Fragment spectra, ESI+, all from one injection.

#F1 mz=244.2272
81.0701;0.14 [C6H9+], 83.0858;0.15 [C6H11+], 85.1014;0.13 [C6H13+], 95.0856;0.39 [C7H11+], 97.1016;0.06 [C7H13+], 109.1011;0.22 [C8H13+], 121.1013;0.05 [C9H13+], 123.1173;0.08 [C9H15+], 124.1127;0.05 [C8H14N+], 151.1484;0.06 [C11H19+], 162.0914;0.15, 183.1746;0.13 [C12H23O+], 191.1793;0.06 [C14H23+], 202.0860;0.19, 226.1803;0.06, 226.2168;0.27 [C14H28NO+], 227.2006;1.00 [C14H27O2+], 244.2272;0.75 [precursor]
Best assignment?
[M+H]+ of C14H29NO2; probably N-lauroylethanolamine, CCCCCCCCCCCC(=O)NCCO or a near isomer. Likely class: Organonitrogen compounds. Retention time: 9.9 min.

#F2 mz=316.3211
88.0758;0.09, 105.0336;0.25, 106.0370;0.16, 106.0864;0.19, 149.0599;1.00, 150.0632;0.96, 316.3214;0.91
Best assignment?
Ion formula C19H42NO2+; adduct and structure open. Retention time: 10.0 min.

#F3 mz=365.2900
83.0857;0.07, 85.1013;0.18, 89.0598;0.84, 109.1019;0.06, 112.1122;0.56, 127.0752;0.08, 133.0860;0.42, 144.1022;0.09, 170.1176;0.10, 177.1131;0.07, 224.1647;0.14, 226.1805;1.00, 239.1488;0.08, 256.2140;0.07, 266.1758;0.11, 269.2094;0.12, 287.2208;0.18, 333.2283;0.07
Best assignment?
Best ion formula, uncertain: C19H41O6+. This ion alone may not settle the call. Retention time: 10.1 min.

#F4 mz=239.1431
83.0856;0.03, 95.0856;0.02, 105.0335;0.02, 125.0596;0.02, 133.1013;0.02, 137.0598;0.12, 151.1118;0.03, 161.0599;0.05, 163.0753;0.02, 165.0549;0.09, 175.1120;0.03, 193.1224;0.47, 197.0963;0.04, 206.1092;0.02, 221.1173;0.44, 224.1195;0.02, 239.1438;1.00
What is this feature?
Best ion formula, uncertain: C17H19O+. This scan alone may not settle the call. Some main peaks are unassigned, so the spectrum may be mixed. Retention time: 10.0 min.

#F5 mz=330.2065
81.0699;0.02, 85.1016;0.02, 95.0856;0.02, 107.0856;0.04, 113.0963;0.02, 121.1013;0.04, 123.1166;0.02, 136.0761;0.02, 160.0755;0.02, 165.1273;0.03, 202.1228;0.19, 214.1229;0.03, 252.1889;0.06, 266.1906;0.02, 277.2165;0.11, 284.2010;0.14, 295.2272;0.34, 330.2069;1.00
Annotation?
Likely formula C20H27NO3 ([M+H]+, ion C20H28NO3+). Retention time: 10.1 min.

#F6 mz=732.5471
99.0808;0.06 [C6H11O+], 115.0755;0.21 [C6H11O2+], 117.0911;1.00 [C6H13O2+], 157.1225;0.07 [C9H17O2+], 175.1332;0.40 [C9H19O3+], 208.8721;0.06, 233.1747;0.18 [C12H25O4+], 338.9987;0.06, 365.8545;0.05
Annotation?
Likely PPG (12), CC(O)COC(C)COC(C)COC(C)COC(C)COC(C)COC(C)COC(C)COC(C)COC(C)COC(C)COC(C)CO (C36H74O13, [M+NH4]+). Likely class: Organooxygen compounds. Retention time: 10.0 min.
Chance of each structure for C36H74O13 [M+NH4]+: 88% PPG (12), CC(O)COC(C)COC(C)COC(C)COC(C)COC(C)COC(C)COC(C)COC(C)COC(C)COC(C)COC(C)CO; 12% other

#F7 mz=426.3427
85.1013;0.19 [C6H13+], 89.0598;1.00 [C4H9O2+], 133.0861;0.48 [C6H13O3+], 171.1746;0.04 [C11H23O+], 177.1123;0.15 [C8H17O4+], 215.2009;0.08 [C13H27O2+], 283.1756;0.12 [C12H27O7+], 409.3165;0.18 [C21H45O7+]
Identity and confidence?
Tentatively CCCCCCCCCOCCOCCOCCOCCOCCOCCO (C21H44O7, [M+NH4]+). Likely class: Organooxygen compounds. Retention time: 10.1 min.
Chance of each structure for C21H44O7 [M+NH4]+: 66% CCCCCCCCCOCCOCCOCCOCCOCCOCCO; 34% other

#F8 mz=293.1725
81.0701;0.06 [C6H9+], 95.0856;0.09 [C7H11+], 105.0700;0.05 [C8H9+], 107.0857;0.06 [C8H11+], 109.1012;0.05 [C8H13+], 119.0858;0.06 [C9H11+], 121.1014;0.08 [C9H13+], 133.0649;0.07 [C9H9O+], 133.1014;0.05 [C10H13+], 135.0804;0.06 [C9H11O+], 147.1171;0.06 [C11H15+], 149.0963;0.06 [C10H13O+], 161.0968;0.08 [C11H13O+], 175.1126;0.06 [C12H15O+], 175.1484;0.05 [C13H19+], 191.1068;0.05 [C12H15O2+], 275.2010;0.17, 293.1730;1.00 [precursor]
Annotation?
Likely formula C15H26O4 ([M+Na]+, ion C15H26NaO4+). This scan alone may not settle the call. Retention time: 10.1 min.

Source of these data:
Source given for the study: environmental samples
Acquired on: Q Exactive
Material: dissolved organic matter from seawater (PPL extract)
Extract: solid phase extraction (PPL), methanol
Method: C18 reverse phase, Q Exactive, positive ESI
Data set: Lab ETNP 2017 and 2018
Tags: DOM, marine metabolomes
